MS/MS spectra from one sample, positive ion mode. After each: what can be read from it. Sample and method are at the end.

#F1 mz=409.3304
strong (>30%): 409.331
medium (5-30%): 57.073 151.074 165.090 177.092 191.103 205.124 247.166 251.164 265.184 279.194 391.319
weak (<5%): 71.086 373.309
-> Losses from the precursor: H2O to 391.319, 2 H2O to 373.309. Low-mass fragments fit 71.086 C5H11+. Eluted at 2.0 min.

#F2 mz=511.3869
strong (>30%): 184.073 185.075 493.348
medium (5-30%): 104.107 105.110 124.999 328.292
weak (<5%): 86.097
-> Ion C25H56N2O6P+, likely [M+NH4]+ of C25H52NO6P; structure open. Eluted at 2.0 min.
Peak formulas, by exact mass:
- m/z 184.073 C5H15NO4P+
- m/z 104.107 C5H14NO+
- m/z 86.097 C5H12N+

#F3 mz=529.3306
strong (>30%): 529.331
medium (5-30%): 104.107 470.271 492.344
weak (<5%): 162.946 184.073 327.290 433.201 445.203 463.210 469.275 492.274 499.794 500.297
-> Low-mass fragments fit 104.107 C5H14NO+. Possible markers: 104.107 (choline). Eluted at 2.1 min.

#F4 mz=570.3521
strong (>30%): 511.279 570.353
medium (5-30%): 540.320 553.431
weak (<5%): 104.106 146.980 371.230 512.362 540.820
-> Ion C28H54NNaO7P+, likely [M+Na]+ of C28H54NO7P; structure open. Eluted at 2.1 min.
Peak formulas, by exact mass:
- m/z 570.353 C28H54NNaO7P+ (precursor)
- m/z 511.279 C25H45NaO7P+ (C3H9N lost)
- m/z 371.230 C18H37NaO4P+
- m/z 146.980 C2H5NaO4P+
- m/z 104.106 C5H14NO+

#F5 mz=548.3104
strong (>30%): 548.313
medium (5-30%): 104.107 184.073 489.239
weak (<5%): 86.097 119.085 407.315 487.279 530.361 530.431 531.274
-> Losses from the precursor: C3H9N to 489.239. Low-mass fragments fit 104.107 C5H14NO+, 86.097 C5H12N+. Possible markers: 104.107 (choline). Eluted at 2.1 min.

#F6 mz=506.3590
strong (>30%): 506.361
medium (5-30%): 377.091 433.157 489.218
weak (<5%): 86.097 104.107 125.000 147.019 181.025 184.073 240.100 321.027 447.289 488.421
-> Ion C26H53NO6P+, likely [M+H]+ of C26H52NO6P; structure open. Eluted at 2.2 min.

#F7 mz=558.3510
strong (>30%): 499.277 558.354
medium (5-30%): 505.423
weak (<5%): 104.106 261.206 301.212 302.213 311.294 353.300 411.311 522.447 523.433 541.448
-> Probably LPC 19:1, C27H54NO7P, as [M+Na]+. Eluted at 2.2 min.
Peak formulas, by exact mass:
- m/z 558.354 C27H54NNaO7P+ (precursor)
- m/z 499.277 C24H45NaO7P+ (C3H9N lost)
- m/z 353.300 C20H42NaO3+
- m/z 311.294 C20H39O2+
- m/z 261.206 C14H29O4+
- m/z 104.106 C5H14NO+

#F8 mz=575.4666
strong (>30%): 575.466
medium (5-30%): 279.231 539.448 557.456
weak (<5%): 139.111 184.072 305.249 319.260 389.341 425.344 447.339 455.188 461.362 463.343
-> Tentative composition C36H63O5+. Another ion of the same compound would help confirm this. Eluted at 2.2 min.
Peak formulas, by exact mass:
- m/z 575.466 C36H63O5+ (precursor)
- m/z 557.456 C36H61O4+ (H2O lost)
- m/z 539.448 C36H59O3+ (2 H2O lost)
- m/z 463.343 C28H47O5+
- m/z 461.362 C29H49O4+
- m/z 389.341 C26H45O2+
- m/z 305.249 C20H33O2+
- m/z 279.231 C18H31O2+
- m/z 184.072 C9H12O4+•
- m/z 139.111 C9H15O+

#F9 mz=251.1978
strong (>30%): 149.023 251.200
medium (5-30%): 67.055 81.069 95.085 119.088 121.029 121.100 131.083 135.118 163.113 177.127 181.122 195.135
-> Losses from the precursor: C4H8 to 195.135. Eluted at 2.3 min.

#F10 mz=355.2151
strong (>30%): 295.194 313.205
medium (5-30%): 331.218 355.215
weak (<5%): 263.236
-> Tentative formulas, best first: C17H31N4O2S+, score 0.16. Losses from the precursor: C2H2O to 313.205, C2H4O2 to 295.194. Eluted at 2.3 min.

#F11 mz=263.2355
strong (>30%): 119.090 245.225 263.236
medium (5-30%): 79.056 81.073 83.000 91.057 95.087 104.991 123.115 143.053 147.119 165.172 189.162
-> Tentative composition C18H31O+. Eluted at 2.3 min.

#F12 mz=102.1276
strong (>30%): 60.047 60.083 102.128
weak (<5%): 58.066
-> Tentative composition C6H16N+. Eluted at 2.3 min.

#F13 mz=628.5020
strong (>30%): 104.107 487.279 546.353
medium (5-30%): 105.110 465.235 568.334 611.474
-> Tentative composition C32H70NO10+. Eluted at 2.4 min.

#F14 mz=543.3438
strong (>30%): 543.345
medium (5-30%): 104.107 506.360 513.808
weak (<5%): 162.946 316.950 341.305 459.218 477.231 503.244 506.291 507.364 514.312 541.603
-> Low-mass fragments fit 104.107 C5H14NO+. Possible markers: 104.107 (choline). Eluted at 2.4 min.

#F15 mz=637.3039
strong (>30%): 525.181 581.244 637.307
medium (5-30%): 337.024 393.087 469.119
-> Tentative composition C33H51O8P2+. Another ion of the same compound would help confirm this. Eluted at 2.5 min.
Peak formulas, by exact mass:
- m/z 637.307 C33H51O8P2+ (precursor)
- m/z 581.244 C29H43O8P2+ (C4H8 lost)
- m/z 525.181 C25H35O8P2+
- m/z 469.119 C21H27O8P2+
- m/z 393.087 C15H23O8P2+

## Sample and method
Run type: pooled QC
Method: QTOF positive mode
Data set: Metabolomics Workbench ST000685 - GNPS - Lipidomics analysis for human liver cell lines
Tags: Metabolomics Workbench, ST000685, MS analysis
Accession: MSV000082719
